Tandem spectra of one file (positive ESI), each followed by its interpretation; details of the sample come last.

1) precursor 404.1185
110.036, 2 / 123.044, 3 / 125.060, 4 / 136.039, 2 / 137.047, 13 [C7H7NO2+•] / 153.042, 2 / 153.055, 9 [C8H9O3+] / 164.034, 3 / 166.014, 4 / 168.066, 3 / 179.058, 5 / 181.037, 21 [C8H7NO4+•] / 196.060, 76 [C9H10NO4+] / 224.055, 100 [C10H10NO5+] / 225.062, 2 / 242.066, 4 [C10H12NO6+]
Assignment: [M+H]+ of C16H21NO11; a weak lead is COc1ccc2c(c1OC)OC(OC1OC(CO)C(O)C(O)C1O)C(=O)N2O or something close to it. Likely class: Organooxygen compounds. Eluted at 2.1 min.
Structure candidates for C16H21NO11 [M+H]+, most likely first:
  58% COc1ccc2c(c1OC)OC(OC1OC(CO)C(O)C(O)C1O)C(=O)N2O
  3% COc1cc2c(cc1OC)N(O)C(=O)C(OC1OC(CO)C(O)C(O)C1O)O2 (in silico)
  39% none of these

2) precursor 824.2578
137.047, 3 / 153.054, 4 / 181.037, 9 / 196.060, 57 [C9H10NO4+] / 224.056, 100 [C10H10NO5+] / 242.066, 49 [C10H12NO6+]
Assignment: Ion formula probably C32H46N3O22+. Another ion of the same compound would help confirm this. Eluted at 2.1 min.

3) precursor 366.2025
86.097, 6 [C5H12N+] / 132.102, 3 / 136.076, 100 [C8H10NO+] / 173.129, 4 / 207.113, 65 [C11H15N2O2+] / 235.108, 13 [C12H15N2O3+] / 295.165, 5 [C15H23N2O4+ (C3H5NO lost)]
Assignment: [M+H]+ of C18H27N3O5; a weak lead is Ala-Tyr-Leu, CC(C)CC(NC(=O)C(Cc1ccc(O)cc1)NC(=O)C(C)N)C(=O)O or something close to it. Eluted at 2.1 min.

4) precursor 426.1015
86.097, 31 [C5H12N+] / 87.100, 7 / 98.060, 13 [C5H8NO+] / 126.055, 10 [C6H8NO2+] / 169.047, 6 [C6H10NaO4+] / 183.149, 33 / 184.153, 27 / 185.042, 100 [C6H10NaO5+] / 191.055, 26 [C7H11O6+] / 203.053, 23 [C6H12NaO6+] / 211.144, 26 / 212.147, 30 / 215.139, 44 / 216.143, 38 / 231.048, 45 [C7H12NaO7+] / 312.191, 21 / 313.194, 49 / 426.102, 32 [precursor]
Assignment: Ion C16H21NNaO11+, likely [M+Na]+ of C16H21NO11; structure open. Likely class: Organooxygen compounds. A better scan would help confirm this. Eluted at 2.1 min.
Structure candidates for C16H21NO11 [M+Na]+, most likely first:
  38% COc1ccc2c(c1OC)OC(OC1OC(CO)C(O)C(O)C1O)C(=O)N2O
  4% COc1ccc2c(c1)OC(O)(C1(O)C(O)OC(CO)C(O)C1O)C(=O)N2OC
  3% COc1cc2c(cc1OC)N(O)C(=O)C(OC1OC(CO)C(O)C(O)C1O)O2 (in silico)
  3% COc1c(CO)ccc2c1OC(OC1OC(CO)C(O)C(O)C1O)C(=O)N2O
  52% none of these

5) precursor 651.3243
86.096, 13 [C5H12N+] / 98.060, 37 [C5H8NO+] / 126.055, 23 [C6H8NO2+] / 164.107, 58 [C10H14NO+] / 194.118, 91 [C11H16NO2+] / 212.128, 63 [C11H18NO3+] / 230.139, 98 [C11H20NO4+] / 248.149, 19 [C11H22NO5+] / 261.160, 96 [C15H21N2O2+] / 279.134, 85 [C14H19N2O4+] / 289.154, 23 [C16H21N2O3+] / 291.170, 87 [C16H23N2O3+] / 309.180, 100 [C16H25N2O4+] / 319.165, 21 [C17H23N2O4+] / 376.187, 68 [C19H26N3O5+] / 567.282, 85 / 597.292, 77 [C31H41N4O8+ (3 H2O lost)] / 615.303, 47 [C31H43N4O9+ (2 H2O lost)]
Assignment: Ion C31H47N4O11+, likely [M+H]+ of C31H46N4O11; structure open. Eluted at 2.2 min.

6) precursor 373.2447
83.060, 20 [C4H7N2+] / 84.045, 20 [C4H6NO+] / 86.097, 100 [C5H12N+] / 101.071, 7 [C4H9N2O+] / 129.066, 38 [C5H9N2O2+] / 132.102, 79 [C6H14NO2+] / 141.066, 3 / 152.107, 3 / 157.134, 3 / 169.134, 10 [C9H17N2O+] / 196.145, 98 [C10H18N3O+] / 197.129, 68 [C10H17N2O2+] / 214.155, 39 [C10H20N3O2+] / 224.140, 29 [C11H18N3O2+] / 225.123, 8 [C11H17N2O3+] / 242.150, 12 [C11H20N3O3+] / 245.186, 3 / 355.234, 37 [C17H31N4O4+ (H2O lost)]
Assignment: [M+H]+ of C17H32N4O5; a weak lead is Gln-Leu-Ile, CCC(C)C(NC(=O)C(CC(C)C)NC(=O)C(N)CCC(N)=O)C(=O)O or something close to it. Likely class: Carboxylic acids and derivatives. Eluted at 2.2 min.
Structure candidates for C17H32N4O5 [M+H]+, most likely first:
  13% Gln-Ile-Leu, CCC(C)C(NC(=O)C(N)CCC(N)=O)C(=O)NC(CC(C)C)C(=O)O
  12% Gln-Leu-Leu, CC(C)CC(NC(=O)C(CC(C)C)NC(=O)C(N)CCC(N)=O)C(=O)O
  8% Gln-Leu-Ile, CCC(C)C(NC(=O)C(CC(C)C)NC(=O)C(N)CCC(N)=O)C(=O)O
  6% Gln-Ile-Ile, CCC(C)C(NC(=O)C(NC(=O)C(N)CCC(N)=O)C(C)CC)C(=O)O
  61% none of these

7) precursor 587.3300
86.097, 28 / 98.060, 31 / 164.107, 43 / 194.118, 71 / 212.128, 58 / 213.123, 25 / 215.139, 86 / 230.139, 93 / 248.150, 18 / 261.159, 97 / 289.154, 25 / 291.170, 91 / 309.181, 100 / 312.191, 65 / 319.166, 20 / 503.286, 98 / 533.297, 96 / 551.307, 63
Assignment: Losses from the precursor: 2 H2O to 551.307, 3 H2O to 533.297. By mass alone: 164.107 C10H14NO+, 86.097 C5H12N+. Possible markers: 86.097 (leucine or isoleucine immonium). No confident formula. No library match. Eluted at 2.2 min.

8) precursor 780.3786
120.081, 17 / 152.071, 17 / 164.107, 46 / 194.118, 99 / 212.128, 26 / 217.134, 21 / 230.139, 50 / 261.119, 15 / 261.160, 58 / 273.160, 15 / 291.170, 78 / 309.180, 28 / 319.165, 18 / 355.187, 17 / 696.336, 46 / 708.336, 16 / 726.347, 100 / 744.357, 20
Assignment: Losses from the precursor: 2 H2O to 744.357, 3 H2O to 726.347. By mass alone: 120.081 C8H10N+. Possible markers: 120.081 (phenylalanine immonium). No confident formula. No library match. Eluted at 2.2 min.

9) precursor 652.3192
120.081, 20 [C8H10N+] / 152.071, 24 [C8H10NO2+] / 164.107, 58 [C10H14NO+] / 194.118, 84 [C11H16NO2+] / 212.128, 38 [C11H18NO3+] / 217.134, 37 [C13H17N2O+] / 230.139, 100 / 245.128, 22 [C14H17N2O2+] / 261.159, 71 [C15H21N2O2+] / 280.129, 12 [C13H18N3O4+] / 289.154, 17 [C16H21N2O3+] / 291.170, 57 [C16H23N2O3+] / 309.180, 43 [C16H25N2O4+] / 319.165, 14 [C17H23N2O4+] / 377.182, 17 / 568.277, 86 / 598.288, 76 [C30H40N5O8+ (3 H2O lost)] / 616.298, 47 [C30H42N5O9+ (2 H2O lost)]
Assignment: Ion C30H46N5O11+, likely [M+H]+ of C30H45N5O11; structure open. Eluted at 2.2 min.

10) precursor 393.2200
85.029, 3 / 86.096, 29 [C5H12N+] / 118.086, 3 / 128.107, 100 [C7H14NO+] / 160.097, 3 / 164.107, 4 [C10H14NO+] / 227.175, 7 [C12H23N2O2+] / 230.138, 4 [C11H20NO4+] / 231.170, 15 [C11H23N2O3+] / 255.170, 3 / 273.181, 50 [C13H25N2O4+] / 309.180, 14 [C16H25N2O4+ (CH8O4 lost)] / 357.202, 3
Assignment: Ion C17H33N2O8+, likely [M+H]+ of C17H32N2O8; structure open. Likely class: Carboxylic acids and derivatives. Eluted at 2.2 min.

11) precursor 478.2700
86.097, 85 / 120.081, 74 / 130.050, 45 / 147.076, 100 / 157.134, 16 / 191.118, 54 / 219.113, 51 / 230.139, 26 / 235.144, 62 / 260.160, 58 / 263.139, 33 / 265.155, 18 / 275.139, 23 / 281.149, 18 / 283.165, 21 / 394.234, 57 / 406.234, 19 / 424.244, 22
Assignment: By mass alone: 130.050 C5H8NO3+, 120.081 C8H10N+, 86.097 C5H12N+. Possible markers: 120.081 (phenylalanine immonium), 86.097 (leucine or isoleucine immonium). No confident formula. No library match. Eluted at 2.2 min.

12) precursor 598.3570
84.045, 14 [C4H6NO+] / 86.097, 60 [C5H12N+] / 101.071, 19 [C4H9N2O+] / 115.087, 15 [C5H11N2O+] / 131.118, 10 [C6H15N2O+] / 147.076, 35 [C5H11N2O3+] / 183.149, 26 [C10H19N2O+] / 197.129, 14 [C10H17N2O2+] / 198.124, 11 [C9H16N3O2+] / 211.144, 13 [C11H19N2O2+] / 214.155, 12 [C10H20N3O2+] / 226.119, 56 [C10H16N3O3+] / 242.150, 41 [C11H20N3O3+] / 243.133, 12 [C11H19N2O4+] / 244.129, 53 / 260.161, 13 / 357.213, 100 [C16H29N4O5+] / 598.359, 19 [precursor]
Assignment: Ion C27H48N7O8+, likely [M+H]+ of C27H47N7O8; structure open. A better scan would help confirm this. Eluted at 2.2 min.

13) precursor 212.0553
95.037, 3 / 95.049, 20 [C6H7O+] / 110.060, 34 [C6H8NO+] / 122.060, 12 [C7H8NO+ (C2H2O4 lost)] / 123.044, 14 [C7H7O2+ (C2H3NO3 lost)] / 138.055, 14 [C7H8NO2+ (C2H2O3 lost)] / 141.055, 2 / 149.047, 6 / 151.026, 7 / 166.050, 100 [C8H8NO3+ (CH2O2 lost)] / 194.045, 74 [C9H8NO4+ (H2O lost)]
Assignment: [M+H]+ of C9H9NO5, probably DIMBOA, COc1ccc2c(c1)OC(O)C(=O)N2O. Likely class: Benzoxazines. Eluted at 2.2 min.
Structure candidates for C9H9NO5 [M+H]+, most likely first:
  80% DIMBOA, COc1ccc2c(c1)OC(O)C(=O)N2O
  20% none of these

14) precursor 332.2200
86.097, 30 [C5H12N+] / 87.055, 7 [C3H7N2O+] / 128.107, 7 [C7H14NO+] / 132.102, 4 / 173.129, 100 [C8H17N2O2+] / 201.123, 19 [C9H17N2O3+]
Assignment: [M+H]+ of C15H29N3O5; a weak lead is Ser-Ile-Leu, CCC(C)C(NC(=O)C(N)CO)C(=O)NC(CC(C)C)C(=O)O or something close to it. Eluted at 2.2 min.
Structure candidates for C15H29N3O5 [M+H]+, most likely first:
  16% Ser-Ile-Ile, CCC(C)C(NC(=O)C(NC(=O)C(N)CO)C(C)CC)C(=O)O
  10% Ser-Ile-Leu, CCC(C)C(NC(=O)C(N)CO)C(=O)NC(CC(C)C)C(=O)O
  4% Ser-Leu-Leu, CC(C)CC(NC(=O)C(CC(C)C)NC(=O)C(N)CO)C(=O)O
  4% Ser-Leu-Ile, CCC(C)C(NC(=O)C(CC(C)C)NC(=O)C(N)CO)C(=O)O
  66% none of these

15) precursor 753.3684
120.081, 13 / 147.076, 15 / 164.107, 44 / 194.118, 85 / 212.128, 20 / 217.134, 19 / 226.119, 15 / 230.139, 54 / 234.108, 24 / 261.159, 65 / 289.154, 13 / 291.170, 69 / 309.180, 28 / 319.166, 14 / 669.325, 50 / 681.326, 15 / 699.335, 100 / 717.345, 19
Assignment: Losses from the precursor: 2 H2O to 717.345, 3 H2O to 699.335. By mass alone: 147.076 C5H11N2O3+, 120.081 C8H10N+. No confident formula. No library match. Eluted at 2.2 min.

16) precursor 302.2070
75.056, 10 [C2H7N2O+] / 86.097, 71 [C5H12N+] / 132.102, 12 [C6H14NO2+] / 143.118, 100 [C7H15N2O+] / 171.113, 21 [C8H15N2O2+] / 189.123, 4
Assignment: [M+H]+ of C14H27N3O4; a weak lead is Gly-Leu-Ile, CCC(C)C(NC(=O)C(CC(C)C)NC(=O)CN)C(=O)O or something close to it. Eluted at 2.3 min.
Structure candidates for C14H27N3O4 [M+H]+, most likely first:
  17% Gly-Ile-Ile, CCC(C)C(NC(=O)C(NC(=O)CN)C(C)CC)C(=O)O
  5% Gly-Leu-Ile, CCC(C)C(NC(=O)C(CC(C)C)NC(=O)CN)C(=O)O
  4% Gly-Ile-Leu, CCC(C)C(NC(=O)CN)C(=O)NC(CC(C)C)C(=O)O
  74% none of these

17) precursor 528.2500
86.060, 32 [C4H8NO+] / 86.096, 18 [C5H12N+] / 136.076, 100 [C8H10NO+] / 147.076, 7 [C5H11N2O3+] / 178.086, 11 [C10H12NO2+] / 188.092, 8 [C8H14NO4+] / 207.113, 41 [C11H15N2O2+] / 231.113, 13 / 235.108, 21 [C12H15N2O3+] / 244.129, 17 [C10H18N3O4+] / 245.132, 11 [C19H17+] / 249.123, 61 / 259.107, 11 [C14H15N2O3+] / 277.118, 22 [C14H17N2O4+] / 285.123, 11 / 295.165, 30 / 333.144, 18 / 408.213, 6 [C23H31NNaO4+]
Assignment: Ion formula probably C29H35N3NaO5+. Another ion of the same compound would help confirm this. Eluted at 2.3 min.

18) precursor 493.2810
98.096, 7 [C6H12N+] / 100.076, 5 [C5H10NO+] / 112.112, 5 [C7H14N+] / 119.049, 9 [C8H7O+] / 120.057, 6 [C8H8O+•] / 129.138, 3 [C7H17N2+] / 155.118, 19 [C8H15N2O+] / 212.176, 4 [C11H22N3O+] / 214.191, 5 [C11H24N3O+] / 229.202, 10 [C11H25N4O+] / 251.070, 13 [C16H11O3+] / 265.086, 32 [C17H13O3+] / 322.143, 4 [C20H20NO3+] / 419.196, 3 [C25H27N2O4+ (C3H10N2 lost)] / 450.238, 6 [C26H32N3O4+ (C2H5N lost)] / 464.254, 9 [C27H34N3O4+ (CH3N lost)] / 476.255, 4 [C28H34N3O4+ (NH3 lost)] / 493.281, 100 [precursor]
Assignment: [M+H]+ of C28H36N4O4; a weak lead is O=C1C2c3cc(ccc3OC2c2ccc(O)cc2)C2CC(O)=NCCCN1CCCCNCCCN2 or something close to it. Likely class: 2-arylbenzofuran flavonoids. Eluted at 2.3 min.
Structure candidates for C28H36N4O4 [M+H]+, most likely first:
  35% O=C1C2c3cc(ccc3OC2c2ccc(O)cc2)C2CC(O)=NCCCN1CCCCNCCCN2
  12% O=C1CC2NCCCNCCCCN(CCCN1)C(=O)C=Cc1ccc(O)c(c1)Oc1ccc2cc1
  11% O=C1CC2NCCCNCCCCN(CCCN1)C(=O)C1c3c(cccc32)OC1c1ccc(O)cc1
  6% O=C1CC2NCCCCNCCCN(CCCN1)C(=O)C1c3cc2ccc3OC1c1ccc(O)cc1
  36% none of these

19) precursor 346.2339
84.045, 2 / 86.096, 27 [C5H12N+] / 101.071, 14 [C4H9N2O+] / 132.102, 3 / 142.123, 5 [C8H16NO+] / 143.118, 5 [C7H15N2O+] / 187.144, 100 [C9H19N2O2+] / 215.139, 25 [C10H19N2O3+] / 233.150, 4 [C10H21N2O4+] / 245.186, 3
Assignment: [M+H]+ of C16H31N3O5; a weak lead is Thr-Ile-Leu, CCC(C)C(NC(=O)C(N)C(C)O)C(=O)NC(CC(C)C)C(=O)O or something close to it. Likely class: Polypeptides. Eluted at 2.3 min.
Structure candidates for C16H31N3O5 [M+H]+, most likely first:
  9% Thr-Ile-Leu, CCC(C)C(NC(=O)C(N)C(C)O)C(=O)NC(CC(C)C)C(=O)O
  5% Thr-Ile-Ile, CCC(C)C(NC(=O)C(NC(=O)C(N)C(C)O)C(C)CC)C(=O)O
  5% Thr-Leu-Leu, CC(C)CC(NC(=O)C(CC(C)C)NC(=O)C(N)C(C)O)C(=O)O
  4% Thr-Leu-Ile, CCC(C)C(NC(=O)C(CC(C)C)NC(=O)C(N)C(C)O)C(=O)O
  77% none of these

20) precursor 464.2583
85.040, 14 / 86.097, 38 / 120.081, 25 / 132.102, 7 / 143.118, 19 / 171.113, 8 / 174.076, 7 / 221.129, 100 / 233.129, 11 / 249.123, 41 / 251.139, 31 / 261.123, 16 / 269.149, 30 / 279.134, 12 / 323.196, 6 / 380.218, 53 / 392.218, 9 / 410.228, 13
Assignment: Ion C23H35N4O6+, likely [M+H]+ of C23H34N4O6; structure open. What was isolated is the M+1 isotope of that ion. Eluted at 2.3 min.

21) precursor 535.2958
84.044, 10 [C4H6NO+] / 86.097, 100 [C5H12N+] / 101.071, 7 [C4H9N2O+] / 120.081, 39 [C8H10N+] / 128.107, 25 [C7H14NO+] / 130.050, 34 [C5H8NO3+] / 147.076, 79 [C5H11N2O3+] / 161.092, 7 [C6H13N2O3+] / 197.129, 9 [C10H17N2O2+] / 212.128, 11 [C11H18NO3+] / 230.139, 6 [C11H20NO4+] / 241.191, 13 [C13H25N2O2+] / 242.150, 30 [C11H20N3O3+] / 260.160, 8 [C11H22N3O4+] / 294.144, 25 [C14H20N3O4+] / 325.212, 8 [C17H29N2O4+] / 451.255, 11 / 481.266, 6 [C23H37N4O7+ (3 H2O lost)]
Assignment: Ion formula probably C23H43N4O10+. Eluted at 2.3 min.

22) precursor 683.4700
86.097, 10 [C5H12N+] / 183.149, 18 [C10H19N2O+] / 211.144, 21 [C11H19N2O2+] / 229.155, 100 [C11H21N2O3+] / 342.239, 87 [C17H32N3O4+]
Assignment: Ion formula probably C34H63N6O8+. Eluted at 2.4 min.

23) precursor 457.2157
86.097, 57 [C5H12N+] / 102.091, 21 [C5H12NO+] / 104.053, 36 / 121.065, 17 [C8H9O+] / 136.076, 64 [C8H10NO+] / 160.075, 13 [C10H10NO+] / 178.086, 100 [C10H12NO2+] / 181.097, 10 [C9H13N2O2+] / 183.149, 13 [C10H19N2O+] / 201.106, 13 / 211.145, 13 [C11H19N2O2+] / 229.101, 11 [C18H13+] / 229.155, 30 [C11H21N2O3+] / 247.109, 12 / 295.165, 20 [C15H23N2O4+] / 326.209, 14 [C18H30O5+•] / 337.176, 47 [C17H25N2O5+] / 373.177, 17 [C20H25N2O5+ (CH8O4 lost)]
Assignment: Ion C21H33N2O9+, likely [M+H]+ of C21H32N2O9; structure open. Likely class: Carboxylic acids and derivatives. Eluted at 2.4 min.

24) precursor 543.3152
86.096, 15 [C5H12N+] / 115.050, 3 / 147.076, 3 / 157.061, 6 [C6H9N2O3+] / 167.045, 3 / 174.088, 3 / 183.149, 3 / 185.056, 6 [C7H9N2O4+] / 202.082, 42 [C7H12N3O4+] / 229.155, 100 [C11H21N2O3+] / 315.165, 4 [C13H23N4O5+] / 342.239, 3
Assignment: Ion C24H43N6O8+, likely [M+H]+ of C24H42N6O8; structure open. Eluted at 2.4 min.

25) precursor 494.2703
86.096, 100 [C5H12N+] / 102.055, 13 [C4H8NO2+] / 120.081, 20 [C8H10N+] / 128.107, 43 [C7H14NO+] / 173.128, 64 [C8H17N2O2+] / 197.128, 22 [C10H17N2O2+] / 199.180, 10 [C11H23N2O+] / 201.123, 31 [C9H17N2O3+] / 215.139, 59 [C10H19N2O3+] / 225.123, 13 [C11H17N2O3+] / 241.191, 25 [C13H25N2O2+] / 242.150, 11 [C11H20N3O3+] / 243.134, 23 [C11H19N2O4+] / 251.139, 12 [C13H19N2O3+] / 269.186, 12 [C14H25N2O3+] / 299.159, 17 [C14H23N2O5+] / 374.229, 10 [C17H32N3O6+] / 410.228, 13 [C20H32N3O6+ (CH8O4 lost)]
Assignment: Ion C21H40N3O10+, likely [M+H]+ of C21H39N3O10; structure open. Eluted at 2.4 min.

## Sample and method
Source: Zea mays, Bacillus subtilis
Mass spectrometer: Q-Exactive
Preparation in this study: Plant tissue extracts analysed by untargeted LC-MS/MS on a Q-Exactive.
Material: seed
Time: time point T1
Title: Corn Time Laps II
Repository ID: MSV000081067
